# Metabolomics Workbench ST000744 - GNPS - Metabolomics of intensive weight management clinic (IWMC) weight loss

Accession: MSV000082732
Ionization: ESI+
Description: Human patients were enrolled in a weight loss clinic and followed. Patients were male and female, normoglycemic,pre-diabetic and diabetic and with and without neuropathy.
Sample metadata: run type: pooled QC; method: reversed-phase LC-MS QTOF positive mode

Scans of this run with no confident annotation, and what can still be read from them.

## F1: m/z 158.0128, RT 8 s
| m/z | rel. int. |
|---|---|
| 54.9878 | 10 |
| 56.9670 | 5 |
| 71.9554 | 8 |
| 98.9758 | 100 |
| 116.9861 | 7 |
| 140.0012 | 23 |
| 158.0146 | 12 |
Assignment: Likely inorganic or metal-containing ion. (p = 0.80)

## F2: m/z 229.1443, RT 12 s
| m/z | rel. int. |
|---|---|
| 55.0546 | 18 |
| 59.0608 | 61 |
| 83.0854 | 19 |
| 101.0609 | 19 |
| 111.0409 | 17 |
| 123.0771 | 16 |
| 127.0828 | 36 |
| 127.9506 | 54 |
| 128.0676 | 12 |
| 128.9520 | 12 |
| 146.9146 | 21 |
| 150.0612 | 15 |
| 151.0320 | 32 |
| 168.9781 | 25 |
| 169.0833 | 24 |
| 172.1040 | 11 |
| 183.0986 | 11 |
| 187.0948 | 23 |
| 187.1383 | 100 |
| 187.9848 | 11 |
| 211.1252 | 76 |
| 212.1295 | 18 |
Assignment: Precursor loses C6H10O4 to 83.0854. By mass alone: 83.0854 C6H11+, 59.0608 C2H7N2+, 55.0546 C4H7+. Formula: undetermined. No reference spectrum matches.

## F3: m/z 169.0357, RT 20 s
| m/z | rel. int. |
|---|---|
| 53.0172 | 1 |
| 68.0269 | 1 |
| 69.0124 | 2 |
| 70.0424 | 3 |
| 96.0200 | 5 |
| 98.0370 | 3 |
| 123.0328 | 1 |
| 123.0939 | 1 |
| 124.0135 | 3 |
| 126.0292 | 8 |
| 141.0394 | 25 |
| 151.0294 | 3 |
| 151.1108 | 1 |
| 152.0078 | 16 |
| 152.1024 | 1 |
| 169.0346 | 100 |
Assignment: Precursor loses HNCO to 126.0292, CH3NO to 124.0135. Ion formula C5H5N4O3+; adduct and structure open. This scan alone may not settle the call.

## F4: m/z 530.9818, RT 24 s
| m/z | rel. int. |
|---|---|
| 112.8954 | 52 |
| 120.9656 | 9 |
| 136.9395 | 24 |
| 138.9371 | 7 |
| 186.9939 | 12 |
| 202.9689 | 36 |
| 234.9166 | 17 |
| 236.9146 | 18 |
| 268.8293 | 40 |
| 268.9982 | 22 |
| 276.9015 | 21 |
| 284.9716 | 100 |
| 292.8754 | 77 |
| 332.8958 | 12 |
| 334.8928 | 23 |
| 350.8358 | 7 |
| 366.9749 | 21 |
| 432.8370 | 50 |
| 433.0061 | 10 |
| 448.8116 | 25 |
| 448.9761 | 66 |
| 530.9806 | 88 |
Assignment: Likely inorganic or metal-containing ion. (p = 0.80)

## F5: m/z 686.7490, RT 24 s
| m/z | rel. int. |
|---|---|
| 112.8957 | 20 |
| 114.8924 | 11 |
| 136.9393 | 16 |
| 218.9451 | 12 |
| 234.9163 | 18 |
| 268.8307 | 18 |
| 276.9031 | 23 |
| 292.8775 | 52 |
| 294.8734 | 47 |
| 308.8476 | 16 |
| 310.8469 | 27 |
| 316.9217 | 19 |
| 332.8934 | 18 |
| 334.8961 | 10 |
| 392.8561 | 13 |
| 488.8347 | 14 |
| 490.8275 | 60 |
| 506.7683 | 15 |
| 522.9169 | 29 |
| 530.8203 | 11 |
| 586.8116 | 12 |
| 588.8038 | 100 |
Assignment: Likely inorganic or metal-containing ion. (p = 0.80)

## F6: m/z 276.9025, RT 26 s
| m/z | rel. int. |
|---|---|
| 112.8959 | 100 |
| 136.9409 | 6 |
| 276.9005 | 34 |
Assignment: Likely salt cluster ion: C4H6O4ClNa2K2+. (p = 0.95)

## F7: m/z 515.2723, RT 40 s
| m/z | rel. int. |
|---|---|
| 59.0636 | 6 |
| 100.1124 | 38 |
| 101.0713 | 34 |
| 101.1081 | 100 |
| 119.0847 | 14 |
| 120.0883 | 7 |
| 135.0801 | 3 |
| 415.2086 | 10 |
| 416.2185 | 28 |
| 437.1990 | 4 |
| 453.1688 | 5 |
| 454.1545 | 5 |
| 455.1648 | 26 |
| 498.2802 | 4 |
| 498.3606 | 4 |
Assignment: By mass alone: 101.1081 C5H13N2+, 101.0713 C4H9N2O+, 100.1124 C6H14N+. Formula: undetermined. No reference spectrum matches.

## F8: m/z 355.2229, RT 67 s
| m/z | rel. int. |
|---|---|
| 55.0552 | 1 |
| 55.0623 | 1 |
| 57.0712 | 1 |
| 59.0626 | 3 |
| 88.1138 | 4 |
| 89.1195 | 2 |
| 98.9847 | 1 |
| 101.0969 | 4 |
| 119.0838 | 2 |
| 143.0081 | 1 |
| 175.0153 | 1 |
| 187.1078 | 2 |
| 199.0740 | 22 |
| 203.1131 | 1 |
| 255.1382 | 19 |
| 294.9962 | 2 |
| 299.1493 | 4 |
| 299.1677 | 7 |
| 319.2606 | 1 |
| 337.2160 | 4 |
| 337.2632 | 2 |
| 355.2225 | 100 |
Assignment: By mass alone: 101.0969 C6H13O+, 55.0552 C4H7+. Formula: undetermined. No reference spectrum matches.

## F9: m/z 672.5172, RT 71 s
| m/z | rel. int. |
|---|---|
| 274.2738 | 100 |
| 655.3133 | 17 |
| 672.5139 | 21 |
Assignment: Tentative formulas, best first: C41H70NO6+ (48% of fragment height). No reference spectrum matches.

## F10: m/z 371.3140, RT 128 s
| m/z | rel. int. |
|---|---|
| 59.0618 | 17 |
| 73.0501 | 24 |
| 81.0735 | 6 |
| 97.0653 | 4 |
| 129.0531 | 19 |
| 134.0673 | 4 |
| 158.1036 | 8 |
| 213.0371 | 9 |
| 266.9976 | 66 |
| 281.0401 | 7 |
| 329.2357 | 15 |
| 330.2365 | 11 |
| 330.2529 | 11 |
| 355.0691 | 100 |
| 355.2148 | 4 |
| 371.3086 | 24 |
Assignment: Likely siloxane background ion. (p = 0.95)

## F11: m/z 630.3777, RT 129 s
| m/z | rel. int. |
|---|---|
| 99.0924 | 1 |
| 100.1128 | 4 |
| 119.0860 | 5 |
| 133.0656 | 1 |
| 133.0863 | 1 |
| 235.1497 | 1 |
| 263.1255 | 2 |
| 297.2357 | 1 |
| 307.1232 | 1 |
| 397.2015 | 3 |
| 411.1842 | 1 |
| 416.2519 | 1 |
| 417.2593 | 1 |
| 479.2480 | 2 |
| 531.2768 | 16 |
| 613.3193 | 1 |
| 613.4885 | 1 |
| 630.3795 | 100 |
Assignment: By mass alone: 119.0860 C9H11+, 100.1128 C6H14N+. Formula: undetermined. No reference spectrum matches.

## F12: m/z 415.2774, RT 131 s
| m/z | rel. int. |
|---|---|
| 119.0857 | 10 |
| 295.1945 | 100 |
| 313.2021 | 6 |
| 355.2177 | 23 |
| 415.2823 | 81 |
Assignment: By mass alone: 119.0857 C9H11+. Tentative formulas, best first: C25H39N2OS+ (81% of fragment height). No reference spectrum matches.

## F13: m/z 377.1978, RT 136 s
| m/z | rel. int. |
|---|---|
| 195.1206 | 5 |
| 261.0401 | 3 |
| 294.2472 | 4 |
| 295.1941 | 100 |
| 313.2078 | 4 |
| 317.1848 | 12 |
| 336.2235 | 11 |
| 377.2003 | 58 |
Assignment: Tentative formulas, best first: C20H30N2O3P+ (51% of fragment height). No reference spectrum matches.

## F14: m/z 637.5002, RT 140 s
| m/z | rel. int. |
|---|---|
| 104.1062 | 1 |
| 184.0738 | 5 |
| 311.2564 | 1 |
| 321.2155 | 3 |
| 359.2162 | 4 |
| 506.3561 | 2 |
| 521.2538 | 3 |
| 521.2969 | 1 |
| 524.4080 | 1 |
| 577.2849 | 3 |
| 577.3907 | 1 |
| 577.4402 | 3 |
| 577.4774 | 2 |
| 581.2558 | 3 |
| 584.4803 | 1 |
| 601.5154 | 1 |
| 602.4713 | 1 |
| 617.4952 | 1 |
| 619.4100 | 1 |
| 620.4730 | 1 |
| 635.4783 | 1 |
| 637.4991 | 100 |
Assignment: Precursor loses NH3 to 620.4730, HF to 617.4952, C2H4O2 to 577.4774. By mass alone: 104.1062 C5H14NO+. Commonly read as 104.1062 (choline), though other structures fit. Formula: undetermined. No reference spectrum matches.

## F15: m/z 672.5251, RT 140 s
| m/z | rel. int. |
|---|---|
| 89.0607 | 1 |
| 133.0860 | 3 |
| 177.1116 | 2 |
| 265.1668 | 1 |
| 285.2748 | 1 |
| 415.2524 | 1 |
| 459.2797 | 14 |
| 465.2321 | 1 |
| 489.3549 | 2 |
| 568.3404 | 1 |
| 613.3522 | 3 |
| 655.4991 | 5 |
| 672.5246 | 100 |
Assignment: Precursor loses NH3 to 655.4991. Likely formula C34H70O11 ([M+NH4]+, ion C34H74NO11+). Class: Organooxygen compounds. (p = 0.83).
Ranked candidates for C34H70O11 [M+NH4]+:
  CCCCCCCCCCCCCCOCCOCCOCCOCCOCCOCCOCCOCCOCCOCCO (0.35)
  CCCCCCCCCCCCC(C)OCCOCCOCCOCCOCCOCCOCCOCCOCCOCCO (in silico) (0.05)
  other (0.60)

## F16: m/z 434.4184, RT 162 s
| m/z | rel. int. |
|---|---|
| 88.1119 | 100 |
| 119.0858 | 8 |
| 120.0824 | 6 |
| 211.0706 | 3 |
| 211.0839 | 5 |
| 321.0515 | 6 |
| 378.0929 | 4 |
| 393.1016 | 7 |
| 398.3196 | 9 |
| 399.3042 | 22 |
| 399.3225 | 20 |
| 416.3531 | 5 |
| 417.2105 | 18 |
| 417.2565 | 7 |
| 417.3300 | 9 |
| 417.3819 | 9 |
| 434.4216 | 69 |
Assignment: By mass alone: 119.0858 C9H11+, 88.1119 C5H14N+. Formula: undetermined. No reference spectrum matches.

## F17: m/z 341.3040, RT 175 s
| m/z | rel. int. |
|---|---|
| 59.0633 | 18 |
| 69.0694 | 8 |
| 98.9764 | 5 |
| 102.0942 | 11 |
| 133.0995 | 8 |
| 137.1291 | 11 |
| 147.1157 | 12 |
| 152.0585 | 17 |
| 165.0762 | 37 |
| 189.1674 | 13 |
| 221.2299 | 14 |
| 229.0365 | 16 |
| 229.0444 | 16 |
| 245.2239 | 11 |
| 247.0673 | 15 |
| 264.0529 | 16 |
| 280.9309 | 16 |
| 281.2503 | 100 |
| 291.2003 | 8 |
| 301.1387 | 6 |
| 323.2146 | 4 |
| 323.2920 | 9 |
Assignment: Ion formula probably C21H41O3+.

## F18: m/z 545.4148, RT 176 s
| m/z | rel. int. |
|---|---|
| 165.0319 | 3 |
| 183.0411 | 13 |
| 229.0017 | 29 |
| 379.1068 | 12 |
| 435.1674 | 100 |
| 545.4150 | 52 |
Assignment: Ion formula probably C32H58NaO5+. This ion alone may not settle the call. Some main peaks are unassigned, so the spectrum may be mixed.

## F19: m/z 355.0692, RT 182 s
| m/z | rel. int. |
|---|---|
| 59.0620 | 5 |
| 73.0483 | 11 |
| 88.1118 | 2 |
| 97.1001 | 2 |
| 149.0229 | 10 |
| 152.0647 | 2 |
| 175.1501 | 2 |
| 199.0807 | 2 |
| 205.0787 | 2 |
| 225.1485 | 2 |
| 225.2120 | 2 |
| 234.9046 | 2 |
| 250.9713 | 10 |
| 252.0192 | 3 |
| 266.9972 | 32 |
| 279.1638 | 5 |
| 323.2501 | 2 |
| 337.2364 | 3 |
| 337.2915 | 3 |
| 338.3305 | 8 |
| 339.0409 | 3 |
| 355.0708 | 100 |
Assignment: Likely siloxane background ion. This scan alone may not settle the call. (p = 0.93)

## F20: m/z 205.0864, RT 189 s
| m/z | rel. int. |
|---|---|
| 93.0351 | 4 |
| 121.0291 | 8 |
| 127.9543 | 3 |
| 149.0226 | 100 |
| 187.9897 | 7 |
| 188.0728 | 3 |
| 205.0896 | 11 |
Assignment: [M+H-H2O]+ of C12H14O4; probably Monobutyl phthalate, CCCCOC(=O)c1ccccc1C(=O)O or a near isomer. Class: Benzene and substituted derivatives. (p = 0.81).
Ranked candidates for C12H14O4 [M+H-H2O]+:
  Monobutyl phthalate, CCCCOC(=O)c1ccccc1C(=O)O (0.39)
  other (0.61)

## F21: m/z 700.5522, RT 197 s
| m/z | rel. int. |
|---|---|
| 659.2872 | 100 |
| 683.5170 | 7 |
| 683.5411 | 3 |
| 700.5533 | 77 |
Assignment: Ion formula probably C36H78NO11+. Some main peaks are unassigned, so the spectrum may be mixed.

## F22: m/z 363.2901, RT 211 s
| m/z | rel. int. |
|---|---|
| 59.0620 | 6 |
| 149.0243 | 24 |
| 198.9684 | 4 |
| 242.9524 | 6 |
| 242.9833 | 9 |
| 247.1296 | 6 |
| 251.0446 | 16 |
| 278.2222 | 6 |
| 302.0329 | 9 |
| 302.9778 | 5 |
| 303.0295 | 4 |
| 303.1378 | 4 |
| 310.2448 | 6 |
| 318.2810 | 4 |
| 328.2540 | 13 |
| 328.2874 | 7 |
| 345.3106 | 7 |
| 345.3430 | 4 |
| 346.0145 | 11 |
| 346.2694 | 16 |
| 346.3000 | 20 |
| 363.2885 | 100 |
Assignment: Precursor loses H2O + NH3 to 328.2540. Formula: undetermined. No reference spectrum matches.
